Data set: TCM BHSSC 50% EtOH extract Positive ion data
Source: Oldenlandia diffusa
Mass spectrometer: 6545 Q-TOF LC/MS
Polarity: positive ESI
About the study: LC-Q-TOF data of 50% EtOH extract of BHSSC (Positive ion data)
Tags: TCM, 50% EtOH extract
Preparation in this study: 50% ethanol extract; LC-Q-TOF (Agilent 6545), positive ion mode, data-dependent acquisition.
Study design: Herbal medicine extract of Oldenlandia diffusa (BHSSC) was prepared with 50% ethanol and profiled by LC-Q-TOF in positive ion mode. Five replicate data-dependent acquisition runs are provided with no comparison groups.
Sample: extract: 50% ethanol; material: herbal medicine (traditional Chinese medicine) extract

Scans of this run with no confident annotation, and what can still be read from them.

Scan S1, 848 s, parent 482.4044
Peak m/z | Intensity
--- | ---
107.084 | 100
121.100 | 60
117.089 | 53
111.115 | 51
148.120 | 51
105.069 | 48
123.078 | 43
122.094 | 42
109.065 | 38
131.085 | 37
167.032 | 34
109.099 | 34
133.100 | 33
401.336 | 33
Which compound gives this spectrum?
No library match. No confident formula. Small ions: 131.085 C10H11+.

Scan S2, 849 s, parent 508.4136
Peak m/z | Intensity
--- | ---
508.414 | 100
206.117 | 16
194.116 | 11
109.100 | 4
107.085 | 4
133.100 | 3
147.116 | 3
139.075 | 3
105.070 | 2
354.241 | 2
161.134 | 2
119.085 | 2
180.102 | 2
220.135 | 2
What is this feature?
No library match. Tentative formulas, best first: C34H54NO2+, score 0.76. Under C34H54NO2+: fragments: 354.241 C23H32NO2+, 206.117 C12H16NO2+, 194.116 C11H16NO2+, 180.102 C10H14NO2+, 147.116 C11H15+, 139.075 C8H11O2+, 119.085 C9H11+, 109.100 C8H13+, 107.085 C8H11+, 105.070 C8H9+.

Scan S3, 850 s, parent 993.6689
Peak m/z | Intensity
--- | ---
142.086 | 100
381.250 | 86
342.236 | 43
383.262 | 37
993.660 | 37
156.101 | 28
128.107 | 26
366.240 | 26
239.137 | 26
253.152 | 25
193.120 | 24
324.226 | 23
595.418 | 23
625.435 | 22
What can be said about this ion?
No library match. No confident formula. Small ions: 156.101 C8H14NO2+, 142.086 C7H12NO2+, 128.107 C7H14NO+.

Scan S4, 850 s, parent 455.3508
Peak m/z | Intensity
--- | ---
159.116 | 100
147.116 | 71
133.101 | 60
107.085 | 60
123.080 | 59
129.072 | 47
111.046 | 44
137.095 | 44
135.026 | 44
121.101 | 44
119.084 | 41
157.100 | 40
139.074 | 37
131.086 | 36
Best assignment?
C30H47O3+; most likely C30H46O3 as [M+H]+. No structure assigned. Estimated probability 0.74.
Peak assignments: m/z 107.085 C8H11+; m/z 119.084 C9H11+; m/z 123.080 C8H11O+; m/z 137.095 C9H13O+; m/z 147.116 C11H15+; m/z 157.100 C12H13+; m/z 159.116 C12H15+

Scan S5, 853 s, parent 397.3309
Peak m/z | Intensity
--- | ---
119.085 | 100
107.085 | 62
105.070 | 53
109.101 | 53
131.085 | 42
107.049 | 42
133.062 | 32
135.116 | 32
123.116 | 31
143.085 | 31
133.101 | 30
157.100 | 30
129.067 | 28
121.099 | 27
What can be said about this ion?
Best ion formula, uncertain: C24H45O4+. Estimated probability 0.65.
Peak assignments: m/z 105.070 C8H9+; m/z 107.049 C7H7O+; m/z 107.085 C8H11+; m/z 109.101 C8H13+; m/z 119.085 C9H11+; m/z 123.116 C9H15+; m/z 131.085 C10H11+; m/z 135.116 C10H15+; m/z 143.085 C11H11+; m/z 157.100 C12H13+

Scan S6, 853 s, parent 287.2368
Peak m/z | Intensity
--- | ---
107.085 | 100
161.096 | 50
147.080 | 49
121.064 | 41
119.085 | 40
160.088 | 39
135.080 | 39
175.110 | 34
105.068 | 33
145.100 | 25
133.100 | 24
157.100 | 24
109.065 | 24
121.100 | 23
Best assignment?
C20H31O+; most likely C20H30O as [M+H]+. No structure assigned. Estimated probability 0.83.
Peak assignments: m/z 107.085 C8H11+ (loss of C12H20O); m/z 109.065 C7H9O+ (loss of C13H22); m/z 119.085 C9H11+ (loss of C11H20O); m/z 121.064 C8H9O+ (loss of C12H22); m/z 135.080 C9H11O+ (loss of C11H20); m/z 145.100 C11H13+ (loss of C9H18O); m/z 147.080 C10H11O+ (loss of C10H20); m/z 157.100 C12H13+ (loss of C8H18O); m/z 160.088 C11H12O+•; m/z 161.096 C11H13O+ (loss of C9H18)

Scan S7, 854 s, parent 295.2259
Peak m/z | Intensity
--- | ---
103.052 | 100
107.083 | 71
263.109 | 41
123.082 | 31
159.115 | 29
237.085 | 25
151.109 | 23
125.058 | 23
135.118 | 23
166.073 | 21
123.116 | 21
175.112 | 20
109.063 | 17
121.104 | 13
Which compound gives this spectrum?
Best ion formula, uncertain: C18H31O3+. This ion alone may not settle the call. Some main peaks are unassigned, so the spectrum may be mixed.

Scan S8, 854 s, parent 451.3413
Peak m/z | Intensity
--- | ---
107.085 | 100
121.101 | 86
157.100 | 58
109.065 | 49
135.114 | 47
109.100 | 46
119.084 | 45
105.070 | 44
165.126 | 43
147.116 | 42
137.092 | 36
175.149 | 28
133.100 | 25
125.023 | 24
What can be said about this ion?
Best ion formula, uncertain: C27H47O5+. Estimated probability 0.81.
Peak assignments: m/z 105.070 C8H9+; m/z 107.085 C8H11+; m/z 109.100 C8H13+; m/z 119.084 C9H11+; m/z 125.023 C6H5O3+; m/z 147.116 C11H15+; m/z 157.100 C12H13+; m/z 165.126 C11H17O+

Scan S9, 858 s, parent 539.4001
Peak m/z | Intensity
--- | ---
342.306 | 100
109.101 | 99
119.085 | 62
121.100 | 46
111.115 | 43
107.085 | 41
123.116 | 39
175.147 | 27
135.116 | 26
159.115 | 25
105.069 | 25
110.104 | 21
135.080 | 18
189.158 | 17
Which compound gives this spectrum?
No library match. No confident formula. Small ions: 135.116 C10H15+, 135.080 C9H11O+, 123.116 C9H15+, 119.085 C9H11+, 109.101 C8H13+, 107.085 C8H11+.

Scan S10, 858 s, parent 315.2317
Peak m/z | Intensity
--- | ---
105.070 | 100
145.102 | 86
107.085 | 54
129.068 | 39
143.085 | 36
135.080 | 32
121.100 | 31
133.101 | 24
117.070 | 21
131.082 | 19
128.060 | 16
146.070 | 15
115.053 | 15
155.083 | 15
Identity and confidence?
Best ion formula, uncertain: C21H31O2+. A better scan would help confirm this.

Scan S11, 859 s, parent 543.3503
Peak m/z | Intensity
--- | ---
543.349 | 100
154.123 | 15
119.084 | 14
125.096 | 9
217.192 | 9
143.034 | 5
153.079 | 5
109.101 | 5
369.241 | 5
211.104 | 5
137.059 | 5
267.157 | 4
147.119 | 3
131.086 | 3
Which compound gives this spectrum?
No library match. No confident formula. Small ions: 137.059 C8H9O2+, 125.096 C8H13O+, 119.084 C9H11+, 109.101 C8H13+.

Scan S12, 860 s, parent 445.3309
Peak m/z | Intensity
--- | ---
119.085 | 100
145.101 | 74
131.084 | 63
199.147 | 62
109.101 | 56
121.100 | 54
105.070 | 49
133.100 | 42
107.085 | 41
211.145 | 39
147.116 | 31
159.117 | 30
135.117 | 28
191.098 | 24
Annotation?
Best ion formula, uncertain: C28H45O4+. Estimated probability 0.88.
Peak assignments: m/z 105.070 C8H9+; m/z 107.085 C8H11+; m/z 109.101 C8H13+; m/z 119.085 C9H11+; m/z 135.117 C10H15+; m/z 145.101 C11H13+; m/z 147.116 C11H15+; m/z 199.147 C15H19+

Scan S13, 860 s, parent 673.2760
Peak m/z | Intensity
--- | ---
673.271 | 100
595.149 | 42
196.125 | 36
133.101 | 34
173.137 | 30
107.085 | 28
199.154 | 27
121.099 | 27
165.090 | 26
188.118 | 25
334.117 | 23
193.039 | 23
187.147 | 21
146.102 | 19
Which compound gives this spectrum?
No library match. No confident formula. Small ions: 107.085 C8H11+.

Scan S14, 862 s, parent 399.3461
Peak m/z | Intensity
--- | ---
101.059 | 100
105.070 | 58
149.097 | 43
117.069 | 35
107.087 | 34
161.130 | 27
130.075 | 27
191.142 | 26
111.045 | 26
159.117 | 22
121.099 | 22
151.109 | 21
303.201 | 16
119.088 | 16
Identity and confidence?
Best ion formula, uncertain: C24H47O4+.

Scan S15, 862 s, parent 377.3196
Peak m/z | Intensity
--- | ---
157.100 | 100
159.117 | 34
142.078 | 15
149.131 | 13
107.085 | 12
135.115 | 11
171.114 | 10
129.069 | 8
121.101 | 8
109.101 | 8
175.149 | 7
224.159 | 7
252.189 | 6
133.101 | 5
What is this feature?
Best ion formula, uncertain: C28H41+. Estimated probability 0.75.
Peak assignments: m/z 107.085 C8H11+; m/z 109.101 C8H13+; m/z 129.069 C10H9+; m/z 135.115 C10H15+; m/z 142.078 C11H10+•; m/z 149.131 C11H17+; m/z 157.100 C12H13+; m/z 159.117 C12H15+
